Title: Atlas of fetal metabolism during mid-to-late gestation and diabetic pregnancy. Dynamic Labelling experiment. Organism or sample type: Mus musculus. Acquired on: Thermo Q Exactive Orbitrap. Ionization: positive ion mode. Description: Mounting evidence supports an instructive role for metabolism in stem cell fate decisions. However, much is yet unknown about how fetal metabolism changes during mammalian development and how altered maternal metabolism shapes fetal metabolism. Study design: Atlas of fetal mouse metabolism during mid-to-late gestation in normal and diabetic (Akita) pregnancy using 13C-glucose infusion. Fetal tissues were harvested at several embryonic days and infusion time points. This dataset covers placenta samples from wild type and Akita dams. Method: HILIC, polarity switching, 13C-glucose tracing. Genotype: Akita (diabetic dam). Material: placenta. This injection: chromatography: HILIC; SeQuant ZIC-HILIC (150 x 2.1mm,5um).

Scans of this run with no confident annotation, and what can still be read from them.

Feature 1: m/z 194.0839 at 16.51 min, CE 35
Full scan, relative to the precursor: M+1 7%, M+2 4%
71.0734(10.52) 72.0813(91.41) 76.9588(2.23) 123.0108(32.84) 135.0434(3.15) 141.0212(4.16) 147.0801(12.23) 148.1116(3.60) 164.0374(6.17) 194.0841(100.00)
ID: Tentative composition C7H16NO3S+.
Peak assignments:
  194.0841 = C7H16NO3S+ precursor
  164.0374 = C5H10NO3S+ loss of C2H6
  123.0108 = C3H7O3S+ loss of C4H9N
  72.0813 = C4H10N+

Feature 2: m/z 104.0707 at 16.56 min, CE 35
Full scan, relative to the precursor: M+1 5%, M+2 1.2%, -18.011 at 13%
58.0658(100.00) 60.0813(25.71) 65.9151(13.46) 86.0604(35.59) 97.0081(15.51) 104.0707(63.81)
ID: Ion C4H10NO2+, likely [M+H]+ of C4H9NO2; structure open.
Peak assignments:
  104.0707 = C4H10NO2+ precursor
  86.0604 = C4H8NO+ loss of H2O
  60.0813 = C3H10N+ loss of CO2
  58.0658 = C3H8N+ loss of CH2O2

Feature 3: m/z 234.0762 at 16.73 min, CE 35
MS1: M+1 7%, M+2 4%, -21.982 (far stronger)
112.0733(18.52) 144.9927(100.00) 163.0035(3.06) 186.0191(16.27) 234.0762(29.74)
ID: Tentatively C[N+](C)(CCO)CCCS(=O)(=O)[O-] (C7H17NO4S, [M+Na]+). Class: Organic sulfonic acids and derivatives.
Candidates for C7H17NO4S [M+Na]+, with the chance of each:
  C[N+](C)(CCO)CCCS(=O)(=O)[O-] (0.53)
  not listed (0.47)
Peak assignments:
  234.0762 = C7H17NNaO4S+ precursor
  144.9927 = C3H6NaO3S+ loss of C4H11NO
  112.0733 = C4H11NNaO+

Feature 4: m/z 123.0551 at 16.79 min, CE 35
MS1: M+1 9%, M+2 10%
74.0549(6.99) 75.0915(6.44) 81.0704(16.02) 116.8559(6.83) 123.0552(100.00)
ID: Ion formula C6H7N2O+; adduct and structure open. A better scan would help confirm this.

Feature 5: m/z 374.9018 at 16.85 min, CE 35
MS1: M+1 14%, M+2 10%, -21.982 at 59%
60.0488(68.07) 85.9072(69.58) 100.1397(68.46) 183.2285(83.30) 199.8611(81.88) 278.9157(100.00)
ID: Likely inorganic or metal-containing ion. A better scan would help confirm this.

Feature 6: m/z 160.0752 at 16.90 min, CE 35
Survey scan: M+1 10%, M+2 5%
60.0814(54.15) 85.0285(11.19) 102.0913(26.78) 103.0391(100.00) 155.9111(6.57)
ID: Not annotated.

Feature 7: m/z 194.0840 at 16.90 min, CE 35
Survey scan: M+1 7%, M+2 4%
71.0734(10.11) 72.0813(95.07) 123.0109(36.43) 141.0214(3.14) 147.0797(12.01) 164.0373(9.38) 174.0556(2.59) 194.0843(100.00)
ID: Tentative composition C7H16NO3S+.
Peak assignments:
  194.0843 = C7H16NO3S+ precursor
  164.0373 = C5H10NO3S+ loss of C2H6
  123.0109 = C3H7O3S+ loss of C4H9N
  72.0813 = C4H10N+

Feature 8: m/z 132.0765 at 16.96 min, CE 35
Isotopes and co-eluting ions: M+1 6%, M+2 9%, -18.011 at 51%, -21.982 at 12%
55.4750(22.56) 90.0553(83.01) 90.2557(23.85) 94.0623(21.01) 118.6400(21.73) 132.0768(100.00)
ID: Ion formula C4H10N3O2+; adduct and structure open. A better scan would help confirm this.
